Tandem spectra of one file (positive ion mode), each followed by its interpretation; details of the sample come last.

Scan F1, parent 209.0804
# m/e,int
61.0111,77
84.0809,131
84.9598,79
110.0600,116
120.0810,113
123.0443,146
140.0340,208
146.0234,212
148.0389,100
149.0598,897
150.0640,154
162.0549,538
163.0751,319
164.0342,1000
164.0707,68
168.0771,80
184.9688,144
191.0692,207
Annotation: Neutral losses: H2O to 191.0692, CH2O2 to 163.0751, C2H4O2 to 149.0598. Small ions: 140.0340 C6H6NO3+, 123.0443 C7H7O2+. Elutes at 1.3 min.

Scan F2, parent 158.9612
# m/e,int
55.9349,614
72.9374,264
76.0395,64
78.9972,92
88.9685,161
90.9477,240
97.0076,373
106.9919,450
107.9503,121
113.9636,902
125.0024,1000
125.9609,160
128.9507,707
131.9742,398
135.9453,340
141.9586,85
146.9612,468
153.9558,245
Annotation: Reads as inorganic or metal-containing ion. Elutes at 1.3 min.

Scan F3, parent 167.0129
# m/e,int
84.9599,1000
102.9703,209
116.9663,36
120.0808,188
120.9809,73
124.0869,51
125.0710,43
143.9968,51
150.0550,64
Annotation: Probably not a sample metabolite as such: calcium adduct ion, CaC5H7N2O2+. Elutes at 1.1 min.

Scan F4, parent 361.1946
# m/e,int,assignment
70.0655,208,C4H8N+
72.0812,87,C4H10N+
74.0603,206,C3H8NO+
84.0809,224,C5H10N+
86.0966,1000,C5H12N+
110.0712,144,
116.0709,181,C5H10NO2+
130.0863,89,C6H12NO2+
132.1018,120,C6H14NO2+
156.0769,221,
164.1075,172,C10H14NO+
199.1805,190,C11H23N2O+
200.1282,407,C10H18NO3+
218.1391,120,C10H20NO4+
251.0937,109,
307.1646,418,C16H23N2O4+ loss of 3 H2O
325.1757,219,C16H25N2O5+ loss of 2 H2O
339.0730,93,
Annotation: C16H29N2O7+; most likely C16H28N2O7 as [M+H]+. No structure assigned. Class: Carboxylic acids and derivatives. Elutes at 1.1 min.

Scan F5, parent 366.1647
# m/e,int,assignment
70.0654,86,C4H8N+
72.0810,54,C4H10N+
84.0444,111,C4H6NO+
84.0809,158,C5H10N+
86.0965,117,C5H12N+
110.0713,114,C5H8N3+
114.0549,279,C5H8NO2+
116.0710,74,C5H10NO2+
122.0714,98,C6H8N3+
142.0498,1000,C6H8NO3+
143.0533,73,
144.0808,54,C10H10N+
170.0448,162,C7H8NO4+
229.0974,61,C13H13N2O2+
251.1503,62,
303.1324,90,C16H19N2O4+ loss of CH5NO2
320.1604,104,C16H22N3O4+ loss of CH2O2
366.1654,237,C17H24N3O6+ (precursor)
Annotation: C17H24N3O6+; most likely C17H23N3O6 as [M+H]+. No structure assigned. A better scan would help confirm this. Elutes at 1.3 min.

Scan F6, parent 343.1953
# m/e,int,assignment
70.0292,97,C3H4NO+
70.0655,1000,C4H8N+
72.0811,322,C4H10N+
84.0445,182,C4H6NO+
84.0809,441,C5H10N+
86.0966,747,C5H12N+
110.0716,259,C5H8N3+
116.0706,736,C5H10NO2+
117.0910,592,C6H13O2+
129.1024,176,C6H13N2O+
130.0862,194,C6H12NO2+
156.0773,82,C6H10N3O2+
173.0927,164,C7H13N2O3+
198.1599,243,C10H20N3O+
213.1241,92,C10H17N2O3+
229.1536,148,C11H21N2O3+
298.1762,249,C14H24N3O4+ loss of CH3NO
343.1923,333,
Annotation: C15H27N4O5+; most likely C15H26N4O5 as [M+H]+. No structure assigned. Class: Carboxylic acids and derivatives. A better scan would help confirm this. Elutes at 1.1 min.
Ranked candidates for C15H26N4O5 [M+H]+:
- Asn-Ile-Pro, CCC(C)C(NC(=O)C(N)CC(N)=O)C(=O)N1CCCC1C(=O)O (0.10)
- Asn-Leu-Pro, CC(C)CC(NC(=O)C(N)CC(N)=O)C(=O)N1CCCC1C(=O)O (0.05)
- not listed (0.85)

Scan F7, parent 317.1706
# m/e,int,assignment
70.0655,341,C4H8N+
72.0812,292,C4H10N+
84.0446,88,C4H6NO+
84.0810,274,C5H10N+
86.0966,429,C5H12N+
110.0711,86,
116.0706,381,C5H10NO2+
130.0500,84,C5H8NO3+
132.1021,182,C6H14NO2+
136.0482,580,
143.1186,148,C7H15N2O+
159.0765,137,C6H11N2O3+
173.1291,194,C8H17N2O2+
187.0714,103,C7H11N2O4+
189.1239,88,C8H17N2O3+
201.1237,86,C9H17N2O3+
204.1110,878,
317.1707,1000,C14H25N2O6+ (precursor)
Annotation: Best ion formula, uncertain: C14H25N2O6+. Elutes at 1.1 min.

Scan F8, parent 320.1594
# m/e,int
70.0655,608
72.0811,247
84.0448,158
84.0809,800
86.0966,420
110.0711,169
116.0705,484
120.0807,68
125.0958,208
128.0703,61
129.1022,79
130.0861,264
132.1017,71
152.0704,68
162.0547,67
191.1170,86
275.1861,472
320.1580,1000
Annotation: Formula candidates: C16H22N3O4+ (92% of fragment height). Neutral losses: C5H7NO3 to 191.1170. Small ions: 120.0807 C8H10N+, 116.0705 C5H10NO2+, 110.0711 C5H8N3+, 86.0966 C5H12N+, 84.0809 C5H10N+, 84.0448 C4H6NO+, 72.0811 C4H10N+, 70.0655 C4H8N+. Often a marker: 110.0711 (histidine immonium), 86.0966 (leucine or isoleucine immonium), 84.0809 (lysine or pipecolate immonium); isomers are possible. Elutes at 1.3 min.

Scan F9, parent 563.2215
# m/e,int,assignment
70.0654,112,C4H8N+
84.0809,1000,C5H10N+
86.0966,557,C5H12N+
116.0703,116,C5H10NO2+
126.0549,402,C6H8NO2+
128.0703,114,C6H10NO2+
129.1023,95,C6H13N2O+
130.0861,760,C6H12NO2+
133.0605,244,C4H9N2O3+
147.1127,85,C6H15N2O2+
199.1807,240,C11H23N2O+
267.0630,79,
269.0789,224,
293.0792,122,C18H13O4+
321.0752,93,
335.0886,84,C15H15N2O7+
425.0533,74,
563.2242,309,C27H35N2O11+ (precursor)
Annotation: Best ion formula, uncertain: C27H35N2O11+. A better scan would help confirm this. Elutes at 1.3 min.

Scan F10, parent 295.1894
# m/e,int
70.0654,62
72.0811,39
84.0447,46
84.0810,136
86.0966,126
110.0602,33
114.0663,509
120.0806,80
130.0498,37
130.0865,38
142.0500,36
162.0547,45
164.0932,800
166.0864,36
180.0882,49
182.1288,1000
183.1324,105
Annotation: Small ions: 120.0806 C8H10N+, 86.0966 C5H12N+, 84.0810 C5H10N+, 70.0654 C4H8N+. Elutes at 1.1 min.

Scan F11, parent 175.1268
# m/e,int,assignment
75.0266,1000,C3H7S+
76.0298,32,
86.0060,69,C3H4NS+ loss of C5H15N
106.9920,55,
125.0025,124,
128.0164,62,
132.0115,32,
153.0261,37,
158.0028,33,
175.1266,371,C8H19N2S+ (precursor)
Annotation: Best ion formula, uncertain: C8H19N2S+. Elutes at 1.2 min.
Ranked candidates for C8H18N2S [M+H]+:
- N-(2-methylsulfanylethyl)piperidin-4-amine, CSCCNC1CCNCC1 (0.39)
- not listed (0.61)

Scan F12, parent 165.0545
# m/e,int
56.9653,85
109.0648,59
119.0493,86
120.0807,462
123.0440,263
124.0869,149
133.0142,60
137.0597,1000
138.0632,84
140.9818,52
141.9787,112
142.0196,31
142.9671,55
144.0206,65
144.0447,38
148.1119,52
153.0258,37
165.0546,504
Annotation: Neutral losses: CO to 137.0597, C2H2O to 123.0440. Small ions: 109.0648 C7H9O+. Elutes at 1.3 min.

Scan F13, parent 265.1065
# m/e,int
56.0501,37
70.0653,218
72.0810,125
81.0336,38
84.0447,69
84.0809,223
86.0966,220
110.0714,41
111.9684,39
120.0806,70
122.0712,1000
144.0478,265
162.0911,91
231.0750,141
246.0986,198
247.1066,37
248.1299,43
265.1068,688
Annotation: Small ions: 122.0712 C6H8N3+, 120.0806 C8H10N+, 86.0966 C5H12N+, 84.0809 C5H10N+, 84.0447 C4H6NO+, 72.0810 C4H10N+, 70.0653 C4H8N+. Often a marker: 86.0966 (leucine or isoleucine immonium), 84.0809 (lysine or pipecolate immonium), 70.0653 (proline immonium); isomers are possible. Elutes at 1.3 min.

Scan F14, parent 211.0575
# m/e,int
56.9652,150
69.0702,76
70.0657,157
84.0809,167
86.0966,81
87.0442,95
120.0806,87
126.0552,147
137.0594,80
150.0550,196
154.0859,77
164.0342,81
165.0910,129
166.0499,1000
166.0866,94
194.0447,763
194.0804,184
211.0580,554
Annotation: Small ions: 87.0442 C4H7O2+, 69.0702 C5H9+. Elutes at 1.1 min.

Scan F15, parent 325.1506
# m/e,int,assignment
70.0655,245,C4H8N+
72.0812,82,C4H10N+
84.0445,54,C4H6NO+
84.0809,201,C5H10N+
86.0967,128,C5H12N+
110.0713,33,
115.0756,32,
116.0705,113,C5H10NO2+
120.0559,89,C6H6N3+
120.0811,97,C8H10N+
130.0865,72,C6H12NO2+
130.0976,97,C5H12N3O+
132.0445,31,
166.0612,1000,C7H8N3O2+
167.0645,80,
213.1237,90,C10H17N2O3+
261.1221,52,
325.1533,135,C14H21N4O5+ (precursor)
Annotation: Best ion formula, uncertain: C14H21N4O5+. Class: Carboxylic acids and derivatives. Elutes at 1.1 min.

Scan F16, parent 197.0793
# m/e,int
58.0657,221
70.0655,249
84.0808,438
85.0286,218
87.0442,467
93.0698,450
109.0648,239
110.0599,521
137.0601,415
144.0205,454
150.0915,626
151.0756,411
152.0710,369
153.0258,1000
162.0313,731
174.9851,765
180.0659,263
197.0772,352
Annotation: Small ions: 152.0710 C8H10NO2+, 93.0698 C7H9+, 87.0442 C4H7O2+, 85.0286 C4H5O2+, 58.0657 C3H8N+. Elutes at 1.3 min.

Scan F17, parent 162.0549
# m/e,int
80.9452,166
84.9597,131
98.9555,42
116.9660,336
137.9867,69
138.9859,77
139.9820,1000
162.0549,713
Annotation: Probably not a sample metabolite as such: magnesium adduct ion, MgC3H12N3OS+. Elutes at 1.3 min.

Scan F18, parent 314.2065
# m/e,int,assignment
70.0655,332,C4H8N+
72.0811,359,C4H10N+
84.0809,342,C5H10N+
84.9599,155,
86.0965,220,C5H12N+
114.0662,896,C4H8N3O+
116.0707,465,C5H10NO2+
130.0859,114,C6H12NO2+
159.1132,108,C7H15N2O2+
166.0612,94,C7H8N3O2+
171.1491,181,C9H19N2O+
209.0269,278,
264.0178,106,
268.1649,91,C13H22N3O3+ loss of C2H6O
269.1859,344,C14H25N2O3+ loss of CH3NO
282.0273,141,
292.0121,227,
314.2068,1000,C15H28N3O4+ (precursor)
Annotation: C15H28N3O4+; most likely C15H27N3O4 as [M+H]+. No structure assigned. Elutes at 1.3 min.
Ranked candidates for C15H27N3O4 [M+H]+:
- Val-Val-Pro, CC(C)C(N)C(=O)NC(C(=O)N1CCCC1C(=O)O)C(C)C (0.46)
- not listed (0.54)

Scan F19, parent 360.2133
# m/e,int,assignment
70.0655,107,C4H8N+
72.0812,63,C4H10N+
84.0809,103,C5H10N+
86.0966,1000,C5H12N+
87.0997,58,
116.0708,89,C5H10NO2+
129.1021,45,C6H13N2O+
137.0597,75,C8H9O2+
164.1075,106,C10H14NO+
199.1804,365,C11H23N2O+
200.1280,226,C10H18NO3+
200.1835,47,
218.1390,48,C10H20NO4+
227.1754,112,C12H23N2O2+
247.1294,60,C10H19N2O5+
307.1648,238,C16H23N2O4+ loss of 2 H2O + NH3
325.1758,140,C16H25N2O5+ loss of H2O + NH3
343.1872,44,C16H27N2O6+ loss of NH3
Annotation: [M+H]+ of C16H29N3O6; a weak lead is Leu-Leu-Asp, CC(C)CC(N)C(=O)NC(CC(C)C)C(=O)NC(CC(=O)O)C(=O)O or something close to it. Elutes at 1.2 min.
Ranked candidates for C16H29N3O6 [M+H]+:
- Leu-Leu-Asp, CC(C)CC(N)C(=O)NC(CC(C)C)C(=O)NC(CC(=O)O)C(=O)O (0.30)
- Leu-Ile-Asp, CCC(C)C(NC(=O)C(N)CC(C)C)C(=O)NC(CC(=O)O)C(=O)O (0.07)
- Ile-Leu-Asp, CCC(C)C(N)C(=O)NC(CC(C)C)C(=O)NC(CC(=O)O)C(=O)O (0.05)
- Ile-Ile-Asp, CCC(C)C(N)C(=O)NC(C(=O)NC(CC(=O)O)C(=O)O)C(C)CC (0.05)
- not listed (0.53)

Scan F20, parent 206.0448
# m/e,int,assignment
119.0855,50,
143.0855,31,
147.0804,104,
178.0498,984,C9H8NO3+ loss of CO
179.0533,111,
206.0447,1000,C10H8NO4+ (precursor)
Annotation: [M+H]+ of C10H7NO4, probably xanthurenic acid, O=C(O)c1cc(O)c2cccc(O)c2n1. Elutes at 1.3 min.
Ranked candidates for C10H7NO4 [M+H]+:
- xanthurenic acid, O=C(O)c1cc(O)c2cccc(O)c2n1 (0.90)
- not listed (0.10)

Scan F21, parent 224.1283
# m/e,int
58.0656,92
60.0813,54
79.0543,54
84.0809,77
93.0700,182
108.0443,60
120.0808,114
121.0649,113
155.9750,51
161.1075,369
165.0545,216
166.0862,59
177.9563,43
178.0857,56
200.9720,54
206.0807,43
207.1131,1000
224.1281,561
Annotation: Ion formula C12H18NO3+; adduct and structure open. A better scan would help confirm this. Much of the strong signal is not assigned to this ion. Elutes at 1.1 min.

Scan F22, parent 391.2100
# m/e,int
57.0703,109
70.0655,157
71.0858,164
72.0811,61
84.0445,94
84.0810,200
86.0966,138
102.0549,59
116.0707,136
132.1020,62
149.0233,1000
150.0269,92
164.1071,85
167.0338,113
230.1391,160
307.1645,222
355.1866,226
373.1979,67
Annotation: Small ions: 164.1071 C10H14NO+, 132.1020 C6H14NO2+, 116.0707 C5H10NO2+, 102.0549 C4H8NO2+, 86.0966 C5H12N+, 84.0810 C5H10N+, 84.0445 C4H6NO+, 72.0811 C4H10N+, 71.0858 C5H11+, 70.0655 C4H8N+, 57.0703 C4H9+. Often a marker: 84.0810 (lysine or pipecolate immonium), 70.0655 (proline immonium); isomers are possible. Elutes at 1.3 min.

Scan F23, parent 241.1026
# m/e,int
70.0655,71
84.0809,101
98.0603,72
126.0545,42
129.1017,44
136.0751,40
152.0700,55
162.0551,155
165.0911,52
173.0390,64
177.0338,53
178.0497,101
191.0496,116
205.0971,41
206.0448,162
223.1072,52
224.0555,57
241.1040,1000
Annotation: Neutral losses: C5H8 to 173.0390. Small ions: 98.0603 C5H8NO+, 84.0809 C5H10N+, 70.0655 C4H8N+. Often a marker: 84.0809 (lysine or pipecolate immonium), 70.0655 (proline immonium); isomers are possible. Elutes at 1.1 min.

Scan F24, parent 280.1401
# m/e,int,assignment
70.0291,94,C3H4NO+
70.0655,49,C4H8N+
72.0811,69,C4H10N+
84.0809,101,C5H10N+
86.0965,145,C5H12N+
99.0439,37,
117.0546,92,C5H9O3+
120.0808,341,C8H10N+
128.1071,89,C7H14NO+
156.1019,30,
162.0544,37,
164.0932,1000,C7H10N5+
165.0974,59,
166.0863,149,C9H12NO2+
235.1077,113,
280.1392,82,C12H18N5O3+ (precursor)
Annotation: Best ion formula, uncertain: C12H18N5O3+. Elutes at 1.2 min.
Ranked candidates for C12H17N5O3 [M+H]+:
- CN(C)c1ncnc2c1ncn2C1CC(O)C(CO)O1 (0.08)
- N6-Ethyl-deoxyadenosine, CCNc1ncnc2c1ncn2C1CC(O)C(CO)O1 (0.04)
- not listed (0.88)

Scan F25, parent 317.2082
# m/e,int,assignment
70.0654,288,C4H8N+
72.0811,239,C4H10N+
82.0652,132,C5H8N+
84.0809,1000,C5H10N+
86.0964,363,C5H12N+
98.0965,144,C6H12N+
100.0756,116,C5H10NO+
114.0661,115,
116.0705,460,C5H10NO2+
120.0806,92,C8H10N+
128.0705,618,C6H10NO2+
130.0862,550,C6H12NO2+
142.0862,170,C7H12NO2+
147.1127,90,C6H15N2O2+
173.1283,201,C8H17N2O2+
203.1020,245,C8H15N2O4+
212.1748,114,
317.2070,346,C15H29N2O5+ (precursor)
Annotation: C15H29N2O5+; most likely C15H28N2O5 as [M+H]+. No structure assigned. Elutes at 1.3 min.

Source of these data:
Species: Mus musculus
Mass spectrometer: Q Exactive
Preparation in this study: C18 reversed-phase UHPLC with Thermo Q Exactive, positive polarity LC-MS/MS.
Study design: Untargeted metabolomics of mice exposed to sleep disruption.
Treatment: sleep disruption (group not specified)
Strain: C57BL/6N
Method: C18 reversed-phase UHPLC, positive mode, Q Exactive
Study: ONR MouseStudy
Keywords: Sleep disruption
